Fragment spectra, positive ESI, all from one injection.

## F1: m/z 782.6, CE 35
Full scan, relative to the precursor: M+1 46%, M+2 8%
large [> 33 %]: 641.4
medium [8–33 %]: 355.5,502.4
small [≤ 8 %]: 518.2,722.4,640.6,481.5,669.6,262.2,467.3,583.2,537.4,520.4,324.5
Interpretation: A weak lead: PC 36:4, C44H80NO8P, [M+H]+. The call may need more than this one scan. (p = 0.58). It comes off at 50.6 min.

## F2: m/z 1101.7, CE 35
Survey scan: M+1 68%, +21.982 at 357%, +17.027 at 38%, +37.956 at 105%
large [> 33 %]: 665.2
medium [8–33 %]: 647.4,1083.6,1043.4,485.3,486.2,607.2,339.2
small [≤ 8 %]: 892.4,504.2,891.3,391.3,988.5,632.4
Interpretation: Tentatively Aureobasidin A, CCC(C)C1NC(=O)C2CCCN2C(=O)C(Cc2ccccc2)N(C)C(=O)C(Cc2ccccc2)NC(=O)C(C(C)C)N(C)C(=O)C(C(C)CC)OC(=O)C(C(C)(C)O)N(C)C(=O)C(CC(C)C)NC(=O)C(C(C)C)N(C)C1=O or a related isomer (C60H92N8O11, [M+H]+). This scan alone may not settle the call. (p = 0.52). It comes off at 50.6 min.
Chance of each structure for C60H92N8O11 [M+H]+: Aureobasidin A, CCC(C)C1NC(=O)C2CCCN2C(=O)C(Cc2ccccc2)N(C)C(=O)C(Cc2ccccc2)NC(=O)C(C(C)C)N(C)C(=O)C(C(C)CC)OC(=O)C(C(C)(C)O)N(C)C(=O)C(CC(C)C)NC(=O)C(C(C)C)N(C)C1=O 52%; CCC(C)C1OC(=O)C(C(C)(C)O)N(C)C(=O)C(CC(C)C)NC(=O)C(C(C)C)N(C)C(=O)C(CC(C)C)NC(=O)C2CCCN2C(=O)C(Cc2ccccc2)N(C)C(=O)C(Cc2ccccc2)NC(=O)C(C(C)C)N(C)C1=O 3%; none of these 45%

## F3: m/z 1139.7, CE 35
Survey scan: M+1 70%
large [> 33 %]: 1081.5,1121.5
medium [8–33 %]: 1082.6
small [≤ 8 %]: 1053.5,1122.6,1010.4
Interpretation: Best ion formula, uncertain: C60H92KN8O11+. This ion alone may not settle the call. It comes off at 50.6 min.

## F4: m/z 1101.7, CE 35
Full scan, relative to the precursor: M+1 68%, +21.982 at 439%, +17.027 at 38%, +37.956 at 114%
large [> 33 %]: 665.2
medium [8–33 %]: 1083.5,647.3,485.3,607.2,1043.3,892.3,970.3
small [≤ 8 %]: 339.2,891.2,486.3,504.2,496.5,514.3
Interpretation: Tentatively Aureobasidin A, CCC(C)C1NC(=O)C2CCCN2C(=O)C(Cc2ccccc2)N(C)C(=O)C(Cc2ccccc2)NC(=O)C(C(C)C)N(C)C(=O)C(C(C)CC)OC(=O)C(C(C)(C)O)N(C)C(=O)C(CC(C)C)NC(=O)C(C(C)C)N(C)C1=O or a related isomer (C60H92N8O11, [M+H]+). This scan alone may not settle the call. (p = 0.52). It comes off at 50.6 min.
Chance of each structure for C60H92N8O11 [M+H]+: Aureobasidin A, CCC(C)C1NC(=O)C2CCCN2C(=O)C(Cc2ccccc2)N(C)C(=O)C(Cc2ccccc2)NC(=O)C(C(C)C)N(C)C(=O)C(C(C)CC)OC(=O)C(C(C)(C)O)N(C)C(=O)C(CC(C)C)NC(=O)C(C(C)C)N(C)C1=O 52%; CCC(C)C1OC(=O)C(C(C)(C)O)N(C)C(=O)C(CC(C)C)NC(=O)C(C(C)C)N(C)C(=O)C(CC(C)C)NC(=O)C2CCCN2C(=O)C(Cc2ccccc2)N(C)C(=O)C(Cc2ccccc2)NC(=O)C(C(C)C)N(C)C1=O 3%; none of these 45%

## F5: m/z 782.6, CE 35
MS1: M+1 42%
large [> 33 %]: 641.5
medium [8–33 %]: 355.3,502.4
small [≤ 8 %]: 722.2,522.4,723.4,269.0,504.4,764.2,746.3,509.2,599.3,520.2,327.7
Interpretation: Best ion formula, uncertain: C44H81NO8P+. The call may need more than this one scan. (p = 0.70). It comes off at 50.6 min.

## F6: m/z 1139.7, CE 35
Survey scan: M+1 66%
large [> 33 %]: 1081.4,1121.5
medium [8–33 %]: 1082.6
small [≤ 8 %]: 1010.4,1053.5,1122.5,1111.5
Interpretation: Best ion formula, uncertain: C60H92KN8O11+. This ion alone may not settle the call. It comes off at 50.6 min.

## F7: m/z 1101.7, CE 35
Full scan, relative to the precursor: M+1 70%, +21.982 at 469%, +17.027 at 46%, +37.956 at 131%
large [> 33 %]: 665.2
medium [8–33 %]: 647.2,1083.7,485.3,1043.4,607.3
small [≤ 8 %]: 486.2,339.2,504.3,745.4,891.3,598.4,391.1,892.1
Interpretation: Tentatively Aureobasidin A, CCC(C)C1NC(=O)C2CCCN2C(=O)C(Cc2ccccc2)N(C)C(=O)C(Cc2ccccc2)NC(=O)C(C(C)C)N(C)C(=O)C(C(C)CC)OC(=O)C(C(C)(C)O)N(C)C(=O)C(CC(C)C)NC(=O)C(C(C)C)N(C)C1=O or a related isomer (C60H92N8O11, [M+H]+). This scan alone may not settle the call. (p = 0.52). It comes off at 50.6 min.
Chance of each structure for C60H92N8O11 [M+H]+: Aureobasidin A, CCC(C)C1NC(=O)C2CCCN2C(=O)C(Cc2ccccc2)N(C)C(=O)C(Cc2ccccc2)NC(=O)C(C(C)C)N(C)C(=O)C(C(C)CC)OC(=O)C(C(C)(C)O)N(C)C(=O)C(CC(C)C)NC(=O)C(C(C)C)N(C)C1=O 52%; CCC(C)C1OC(=O)C(C(C)(C)O)N(C)C(=O)C(CC(C)C)NC(=O)C(C(C)C)N(C)C(=O)C(CC(C)C)NC(=O)C2CCCN2C(=O)C(Cc2ccccc2)N(C)C(=O)C(Cc2ccccc2)NC(=O)C(C(C)C)N(C)C1=O 3%; none of these 45%

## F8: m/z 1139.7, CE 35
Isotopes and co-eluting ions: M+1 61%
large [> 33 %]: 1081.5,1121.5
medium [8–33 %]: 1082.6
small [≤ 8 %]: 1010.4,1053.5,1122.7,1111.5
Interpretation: Best ion formula, uncertain: C60H92KN8O11+. This ion alone may not settle the call. It comes off at 50.7 min.

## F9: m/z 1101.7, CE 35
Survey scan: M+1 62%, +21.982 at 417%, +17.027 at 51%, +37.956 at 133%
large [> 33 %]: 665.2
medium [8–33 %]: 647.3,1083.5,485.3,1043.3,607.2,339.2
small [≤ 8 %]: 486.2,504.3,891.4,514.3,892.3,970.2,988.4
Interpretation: Tentatively Aureobasidin A, CCC(C)C1NC(=O)C2CCCN2C(=O)C(Cc2ccccc2)N(C)C(=O)C(Cc2ccccc2)NC(=O)C(C(C)C)N(C)C(=O)C(C(C)CC)OC(=O)C(C(C)(C)O)N(C)C(=O)C(CC(C)C)NC(=O)C(C(C)C)N(C)C1=O or a related isomer (C60H92N8O11, [M+H]+). This scan alone may not settle the call. (p = 0.52). It comes off at 50.7 min.
Chance of each structure for C60H92N8O11 [M+H]+: Aureobasidin A, CCC(C)C1NC(=O)C2CCCN2C(=O)C(Cc2ccccc2)N(C)C(=O)C(Cc2ccccc2)NC(=O)C(C(C)C)N(C)C(=O)C(C(C)CC)OC(=O)C(C(C)(C)O)N(C)C(=O)C(CC(C)C)NC(=O)C(C(C)C)N(C)C1=O 52%; CCC(C)C1OC(=O)C(C(C)(C)O)N(C)C(=O)C(CC(C)C)NC(=O)C(C(C)C)N(C)C(=O)C(CC(C)C)NC(=O)C2CCCN2C(=O)C(Cc2ccccc2)N(C)C(=O)C(Cc2ccccc2)NC(=O)C(C(C)C)N(C)C1=O 3%; none of these 45%

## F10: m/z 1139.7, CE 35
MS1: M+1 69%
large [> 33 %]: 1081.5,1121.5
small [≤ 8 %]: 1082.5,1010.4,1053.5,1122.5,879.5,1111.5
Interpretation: Best ion formula, uncertain: C60H92KN8O11+. This ion alone may not settle the call. It comes off at 50.7 min.

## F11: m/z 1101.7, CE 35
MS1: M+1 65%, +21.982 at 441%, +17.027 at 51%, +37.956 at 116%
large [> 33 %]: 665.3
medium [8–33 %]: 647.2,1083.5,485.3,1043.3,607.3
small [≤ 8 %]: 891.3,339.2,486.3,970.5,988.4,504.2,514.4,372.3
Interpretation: Tentatively Aureobasidin A, CCC(C)C1NC(=O)C2CCCN2C(=O)C(Cc2ccccc2)N(C)C(=O)C(Cc2ccccc2)NC(=O)C(C(C)C)N(C)C(=O)C(C(C)CC)OC(=O)C(C(C)(C)O)N(C)C(=O)C(CC(C)C)NC(=O)C(C(C)C)N(C)C1=O or a related isomer (C60H92N8O11, [M+H]+). This scan alone may not settle the call. (p = 0.52). It comes off at 50.7 min.
Chance of each structure for C60H92N8O11 [M+H]+: Aureobasidin A, CCC(C)C1NC(=O)C2CCCN2C(=O)C(Cc2ccccc2)N(C)C(=O)C(Cc2ccccc2)NC(=O)C(C(C)C)N(C)C(=O)C(C(C)CC)OC(=O)C(C(C)(C)O)N(C)C(=O)C(CC(C)C)NC(=O)C(C(C)C)N(C)C1=O 52%; CCC(C)C1OC(=O)C(C(C)(C)O)N(C)C(=O)C(CC(C)C)NC(=O)C(C(C)C)N(C)C(=O)C(CC(C)C)NC(=O)C2CCCN2C(=O)C(Cc2ccccc2)N(C)C(=O)C(Cc2ccccc2)NC(=O)C(C(C)C)N(C)C1=O 3%; none of these 45%

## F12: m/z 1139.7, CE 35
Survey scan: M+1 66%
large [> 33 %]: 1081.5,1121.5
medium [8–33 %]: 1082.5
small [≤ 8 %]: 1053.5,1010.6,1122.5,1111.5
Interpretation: Best ion formula, uncertain: C60H92KN8O11+. This ion alone may not settle the call. It comes off at 50.7 min.

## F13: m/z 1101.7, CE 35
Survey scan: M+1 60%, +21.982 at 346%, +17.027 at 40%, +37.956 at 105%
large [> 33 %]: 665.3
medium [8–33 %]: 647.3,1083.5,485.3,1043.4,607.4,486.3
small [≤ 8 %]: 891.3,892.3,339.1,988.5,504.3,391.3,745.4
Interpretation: Tentatively Aureobasidin A, CCC(C)C1NC(=O)C2CCCN2C(=O)C(Cc2ccccc2)N(C)C(=O)C(Cc2ccccc2)NC(=O)C(C(C)C)N(C)C(=O)C(C(C)CC)OC(=O)C(C(C)(C)O)N(C)C(=O)C(CC(C)C)NC(=O)C(C(C)C)N(C)C1=O or a related isomer (C60H92N8O11, [M+H]+). This scan alone may not settle the call. (p = 0.52). It comes off at 50.7 min.
Chance of each structure for C60H92N8O11 [M+H]+: Aureobasidin A, CCC(C)C1NC(=O)C2CCCN2C(=O)C(Cc2ccccc2)N(C)C(=O)C(Cc2ccccc2)NC(=O)C(C(C)C)N(C)C(=O)C(C(C)CC)OC(=O)C(C(C)(C)O)N(C)C(=O)C(CC(C)C)NC(=O)C(C(C)C)N(C)C1=O 52%; CCC(C)C1OC(=O)C(C(C)(C)O)N(C)C(=O)C(CC(C)C)NC(=O)C(C(C)C)N(C)C(=O)C(CC(C)C)NC(=O)C2CCCN2C(=O)C(Cc2ccccc2)N(C)C(=O)C(Cc2ccccc2)NC(=O)C(C(C)C)N(C)C1=O 3%; none of these 45%

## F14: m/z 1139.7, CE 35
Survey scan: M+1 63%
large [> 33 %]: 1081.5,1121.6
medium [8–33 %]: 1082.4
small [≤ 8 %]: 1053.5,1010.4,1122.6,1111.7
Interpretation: Best ion formula, uncertain: C60H92KN8O11+. This ion alone may not settle the call. It comes off at 50.8 min.

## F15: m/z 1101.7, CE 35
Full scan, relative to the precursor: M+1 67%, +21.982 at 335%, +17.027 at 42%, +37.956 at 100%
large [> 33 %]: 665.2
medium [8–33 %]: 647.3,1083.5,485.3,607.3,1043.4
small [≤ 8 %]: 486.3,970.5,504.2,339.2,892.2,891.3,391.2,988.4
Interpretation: Tentatively Aureobasidin A, CCC(C)C1NC(=O)C2CCCN2C(=O)C(Cc2ccccc2)N(C)C(=O)C(Cc2ccccc2)NC(=O)C(C(C)C)N(C)C(=O)C(C(C)CC)OC(=O)C(C(C)(C)O)N(C)C(=O)C(CC(C)C)NC(=O)C(C(C)C)N(C)C1=O or a related isomer (C60H92N8O11, [M+H]+). This scan alone may not settle the call. (p = 0.52). It comes off at 50.8 min.
Chance of each structure for C60H92N8O11 [M+H]+: Aureobasidin A, CCC(C)C1NC(=O)C2CCCN2C(=O)C(Cc2ccccc2)N(C)C(=O)C(Cc2ccccc2)NC(=O)C(C(C)C)N(C)C(=O)C(C(C)CC)OC(=O)C(C(C)(C)O)N(C)C(=O)C(CC(C)C)NC(=O)C(C(C)C)N(C)C1=O 52%; CCC(C)C1OC(=O)C(C(C)(C)O)N(C)C(=O)C(CC(C)C)NC(=O)C(C(C)C)N(C)C(=O)C(CC(C)C)NC(=O)C2CCCN2C(=O)C(Cc2ccccc2)N(C)C(=O)C(Cc2ccccc2)NC(=O)C(C(C)C)N(C)C1=O 3%; none of these 45%

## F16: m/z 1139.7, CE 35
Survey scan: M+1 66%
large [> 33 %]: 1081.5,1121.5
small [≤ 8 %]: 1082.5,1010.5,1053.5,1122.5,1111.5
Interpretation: Best ion formula, uncertain: C60H92KN8O11+. This ion alone may not settle the call. It comes off at 50.8 min.

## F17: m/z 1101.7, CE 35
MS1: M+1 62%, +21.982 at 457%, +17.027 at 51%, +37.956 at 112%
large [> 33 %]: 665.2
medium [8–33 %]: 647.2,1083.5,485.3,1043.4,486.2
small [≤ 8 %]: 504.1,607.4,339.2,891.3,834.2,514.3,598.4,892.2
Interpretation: Tentatively Aureobasidin A, CCC(C)C1NC(=O)C2CCCN2C(=O)C(Cc2ccccc2)N(C)C(=O)C(Cc2ccccc2)NC(=O)C(C(C)C)N(C)C(=O)C(C(C)CC)OC(=O)C(C(C)(C)O)N(C)C(=O)C(CC(C)C)NC(=O)C(C(C)C)N(C)C1=O or a related isomer (C60H92N8O11, [M+H]+). This scan alone may not settle the call. (p = 0.52). It comes off at 50.8 min.
Chance of each structure for C60H92N8O11 [M+H]+: Aureobasidin A, CCC(C)C1NC(=O)C2CCCN2C(=O)C(Cc2ccccc2)N(C)C(=O)C(Cc2ccccc2)NC(=O)C(C(C)C)N(C)C(=O)C(C(C)CC)OC(=O)C(C(C)(C)O)N(C)C(=O)C(CC(C)C)NC(=O)C(C(C)C)N(C)C1=O 52%; CCC(C)C1OC(=O)C(C(C)(C)O)N(C)C(=O)C(CC(C)C)NC(=O)C(C(C)C)N(C)C(=O)C(CC(C)C)NC(=O)C2CCCN2C(=O)C(Cc2ccccc2)N(C)C(=O)C(Cc2ccccc2)NC(=O)C(C(C)C)N(C)C1=O 3%; none of these 45%

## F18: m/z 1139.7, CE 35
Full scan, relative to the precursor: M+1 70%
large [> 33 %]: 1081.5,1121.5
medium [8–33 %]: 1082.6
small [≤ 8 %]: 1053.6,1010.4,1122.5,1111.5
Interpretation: Best ion formula, uncertain: C60H92KN8O11+. This ion alone may not settle the call. It comes off at 50.8 min.

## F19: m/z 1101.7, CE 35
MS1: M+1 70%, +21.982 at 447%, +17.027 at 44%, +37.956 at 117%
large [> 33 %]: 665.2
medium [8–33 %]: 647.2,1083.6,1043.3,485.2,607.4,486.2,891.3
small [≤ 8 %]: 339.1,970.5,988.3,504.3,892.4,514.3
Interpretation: Tentatively Aureobasidin A, CCC(C)C1NC(=O)C2CCCN2C(=O)C(Cc2ccccc2)N(C)C(=O)C(Cc2ccccc2)NC(=O)C(C(C)C)N(C)C(=O)C(C(C)CC)OC(=O)C(C(C)(C)O)N(C)C(=O)C(CC(C)C)NC(=O)C(C(C)C)N(C)C1=O or a related isomer (C60H92N8O11, [M+H]+). This scan alone may not settle the call. (p = 0.52). It comes off at 50.8 min.
Chance of each structure for C60H92N8O11 [M+H]+: Aureobasidin A, CCC(C)C1NC(=O)C2CCCN2C(=O)C(Cc2ccccc2)N(C)C(=O)C(Cc2ccccc2)NC(=O)C(C(C)C)N(C)C(=O)C(C(C)CC)OC(=O)C(C(C)(C)O)N(C)C(=O)C(CC(C)C)NC(=O)C(C(C)C)N(C)C1=O 52%; CCC(C)C1OC(=O)C(C(C)(C)O)N(C)C(=O)C(CC(C)C)NC(=O)C(C(C)C)N(C)C(=O)C(CC(C)C)NC(=O)C2CCCN2C(=O)C(Cc2ccccc2)N(C)C(=O)C(Cc2ccccc2)NC(=O)C(C(C)C)N(C)C1=O 3%; none of these 45%

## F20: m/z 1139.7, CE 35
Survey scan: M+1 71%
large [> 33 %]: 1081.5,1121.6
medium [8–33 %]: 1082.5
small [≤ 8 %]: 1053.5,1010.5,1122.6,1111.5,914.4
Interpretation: Best ion formula, uncertain: C60H92KN8O11+. This ion alone may not settle the call. It comes off at 50.8 min.

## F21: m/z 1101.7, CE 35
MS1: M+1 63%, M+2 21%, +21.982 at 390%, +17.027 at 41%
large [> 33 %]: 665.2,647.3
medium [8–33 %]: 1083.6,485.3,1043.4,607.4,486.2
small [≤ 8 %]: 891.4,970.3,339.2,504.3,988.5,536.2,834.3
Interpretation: Tentatively Aureobasidin A, CCC(C)C1NC(=O)C2CCCN2C(=O)C(Cc2ccccc2)N(C)C(=O)C(Cc2ccccc2)NC(=O)C(C(C)C)N(C)C(=O)C(C(C)CC)OC(=O)C(C(C)(C)O)N(C)C(=O)C(CC(C)C)NC(=O)C(C(C)C)N(C)C1=O or a related isomer (C60H92N8O11, [M+H]+). This scan alone may not settle the call. (p = 0.52). It comes off at 50.9 min.
Chance of each structure for C60H92N8O11 [M+H]+: Aureobasidin A, CCC(C)C1NC(=O)C2CCCN2C(=O)C(Cc2ccccc2)N(C)C(=O)C(Cc2ccccc2)NC(=O)C(C(C)C)N(C)C(=O)C(C(C)CC)OC(=O)C(C(C)(C)O)N(C)C(=O)C(CC(C)C)NC(=O)C(C(C)C)N(C)C1=O 52%; CCC(C)C1OC(=O)C(C(C)(C)O)N(C)C(=O)C(CC(C)C)NC(=O)C(C(C)C)N(C)C(=O)C(CC(C)C)NC(=O)C2CCCN2C(=O)C(Cc2ccccc2)N(C)C(=O)C(Cc2ccccc2)NC(=O)C(C(C)C)N(C)C1=O 3%; none of these 45%

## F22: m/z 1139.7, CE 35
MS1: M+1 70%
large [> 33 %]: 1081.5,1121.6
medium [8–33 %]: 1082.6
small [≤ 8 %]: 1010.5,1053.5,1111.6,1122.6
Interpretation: Best ion formula, uncertain: C60H92KN8O11+. This ion alone may not settle the call. It comes off at 50.9 min.

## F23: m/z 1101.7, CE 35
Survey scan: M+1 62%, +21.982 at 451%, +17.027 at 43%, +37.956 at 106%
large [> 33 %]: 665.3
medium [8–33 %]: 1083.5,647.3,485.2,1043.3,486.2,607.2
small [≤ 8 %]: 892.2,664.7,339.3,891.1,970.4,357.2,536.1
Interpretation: Tentatively Aureobasidin A, CCC(C)C1NC(=O)C2CCCN2C(=O)C(Cc2ccccc2)N(C)C(=O)C(Cc2ccccc2)NC(=O)C(C(C)C)N(C)C(=O)C(C(C)CC)OC(=O)C(C(C)(C)O)N(C)C(=O)C(CC(C)C)NC(=O)C(C(C)C)N(C)C1=O or a related isomer (C60H92N8O11, [M+H]+). This scan alone may not settle the call. (p = 0.52). It comes off at 50.9 min.
Chance of each structure for C60H92N8O11 [M+H]+: Aureobasidin A, CCC(C)C1NC(=O)C2CCCN2C(=O)C(Cc2ccccc2)N(C)C(=O)C(Cc2ccccc2)NC(=O)C(C(C)C)N(C)C(=O)C(C(C)CC)OC(=O)C(C(C)(C)O)N(C)C(=O)C(CC(C)C)NC(=O)C(C(C)C)N(C)C1=O 52%; CCC(C)C1OC(=O)C(C(C)(C)O)N(C)C(=O)C(CC(C)C)NC(=O)C(C(C)C)N(C)C(=O)C(CC(C)C)NC(=O)C2CCCN2C(=O)C(Cc2ccccc2)N(C)C(=O)C(Cc2ccccc2)NC(=O)C(C(C)C)N(C)C1=O 3%; none of these 45%

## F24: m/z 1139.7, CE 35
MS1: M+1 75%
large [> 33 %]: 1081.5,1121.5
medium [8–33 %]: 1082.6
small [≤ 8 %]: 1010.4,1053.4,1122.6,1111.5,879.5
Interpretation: Best ion formula, uncertain: C60H92KN8O11+. This ion alone may not settle the call. It comes off at 50.9 min.

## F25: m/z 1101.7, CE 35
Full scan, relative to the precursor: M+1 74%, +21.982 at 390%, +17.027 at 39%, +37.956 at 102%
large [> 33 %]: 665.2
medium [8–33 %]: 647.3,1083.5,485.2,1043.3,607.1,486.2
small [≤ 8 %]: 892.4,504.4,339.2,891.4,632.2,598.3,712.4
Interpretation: Tentatively Aureobasidin A, CCC(C)C1NC(=O)C2CCCN2C(=O)C(Cc2ccccc2)N(C)C(=O)C(Cc2ccccc2)NC(=O)C(C(C)C)N(C)C(=O)C(C(C)CC)OC(=O)C(C(C)(C)O)N(C)C(=O)C(CC(C)C)NC(=O)C(C(C)C)N(C)C1=O or a related isomer (C60H92N8O11, [M+H]+). This scan alone may not settle the call. (p = 0.52). It comes off at 50.9 min.
Chance of each structure for C60H92N8O11 [M+H]+: Aureobasidin A, CCC(C)C1NC(=O)C2CCCN2C(=O)C(Cc2ccccc2)N(C)C(=O)C(Cc2ccccc2)NC(=O)C(C(C)C)N(C)C(=O)C(C(C)CC)OC(=O)C(C(C)(C)O)N(C)C(=O)C(CC(C)C)NC(=O)C(C(C)C)N(C)C1=O 52%; CCC(C)C1OC(=O)C(C(C)(C)O)N(C)C(=O)C(CC(C)C)NC(=O)C(C(C)C)N(C)C(=O)C(CC(C)C)NC(=O)C2CCCN2C(=O)C(Cc2ccccc2)N(C)C(=O)C(Cc2ccccc2)NC(=O)C(C(C)C)N(C)C1=O 3%; none of these 45%

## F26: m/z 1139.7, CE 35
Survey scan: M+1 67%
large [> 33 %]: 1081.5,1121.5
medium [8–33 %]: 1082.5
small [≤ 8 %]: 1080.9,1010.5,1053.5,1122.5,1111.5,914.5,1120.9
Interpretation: Best ion formula, uncertain: C60H92KN8O11+. This ion alone may not settle the call. It comes off at 50.9 min.

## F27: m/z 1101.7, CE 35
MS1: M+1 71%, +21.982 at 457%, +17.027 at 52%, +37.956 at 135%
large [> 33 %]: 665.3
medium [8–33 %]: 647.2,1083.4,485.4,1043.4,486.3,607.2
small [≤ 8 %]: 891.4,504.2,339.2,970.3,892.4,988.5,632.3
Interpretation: Tentatively Aureobasidin A, CCC(C)C1NC(=O)C2CCCN2C(=O)C(Cc2ccccc2)N(C)C(=O)C(Cc2ccccc2)NC(=O)C(C(C)C)N(C)C(=O)C(C(C)CC)OC(=O)C(C(C)(C)O)N(C)C(=O)C(CC(C)C)NC(=O)C(C(C)C)N(C)C1=O or a related isomer (C60H92N8O11, [M+H]+). This scan alone may not settle the call. (p = 0.52). It comes off at 50.9 min.
Chance of each structure for C60H92N8O11 [M+H]+: Aureobasidin A, CCC(C)C1NC(=O)C2CCCN2C(=O)C(Cc2ccccc2)N(C)C(=O)C(Cc2ccccc2)NC(=O)C(C(C)C)N(C)C(=O)C(C(C)CC)OC(=O)C(C(C)(C)O)N(C)C(=O)C(CC(C)C)NC(=O)C(C(C)C)N(C)C1=O 52%; CCC(C)C1OC(=O)C(C(C)(C)O)N(C)C(=O)C(CC(C)C)NC(=O)C(C(C)C)N(C)C(=O)C(CC(C)C)NC(=O)C2CCCN2C(=O)C(Cc2ccccc2)N(C)C(=O)C(Cc2ccccc2)NC(=O)C(C(C)C)N(C)C1=O 3%; none of these 45%

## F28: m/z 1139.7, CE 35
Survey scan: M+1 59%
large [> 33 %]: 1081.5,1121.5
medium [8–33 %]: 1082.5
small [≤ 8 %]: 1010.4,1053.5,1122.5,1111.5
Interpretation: Best ion formula, uncertain: C60H92KN8O11+. This ion alone may not settle the call. It comes off at 51.0 min.

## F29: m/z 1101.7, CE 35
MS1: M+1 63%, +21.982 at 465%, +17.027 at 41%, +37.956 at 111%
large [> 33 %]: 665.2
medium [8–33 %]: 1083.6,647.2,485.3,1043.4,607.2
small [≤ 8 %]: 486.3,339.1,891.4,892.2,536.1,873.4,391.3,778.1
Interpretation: Tentatively Aureobasidin A, CCC(C)C1NC(=O)C2CCCN2C(=O)C(Cc2ccccc2)N(C)C(=O)C(Cc2ccccc2)NC(=O)C(C(C)C)N(C)C(=O)C(C(C)CC)OC(=O)C(C(C)(C)O)N(C)C(=O)C(CC(C)C)NC(=O)C(C(C)C)N(C)C1=O or a related isomer (C60H92N8O11, [M+H]+). This scan alone may not settle the call. (p = 0.52). It comes off at 51.0 min.
Chance of each structure for C60H92N8O11 [M+H]+: Aureobasidin A, CCC(C)C1NC(=O)C2CCCN2C(=O)C(Cc2ccccc2)N(C)C(=O)C(Cc2ccccc2)NC(=O)C(C(C)C)N(C)C(=O)C(C(C)CC)OC(=O)C(C(C)(C)O)N(C)C(=O)C(CC(C)C)NC(=O)C(C(C)C)N(C)C1=O 52%; CCC(C)C1OC(=O)C(C(C)(C)O)N(C)C(=O)C(CC(C)C)NC(=O)C(C(C)C)N(C)C(=O)C(CC(C)C)NC(=O)C2CCCN2C(=O)C(Cc2ccccc2)N(C)C(=O)C(Cc2ccccc2)NC(=O)C(C(C)C)N(C)C1=O 3%; none of these 45%

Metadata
Species named by the depositors: Spinacia oleracea
Instrument: LTQ-FT (Thermo Fisher Scientific)
Sample metadata: organism: Spinacia oleracea; tissue: leaf; cultivar: Wasesaradaakari; treatment: normal film
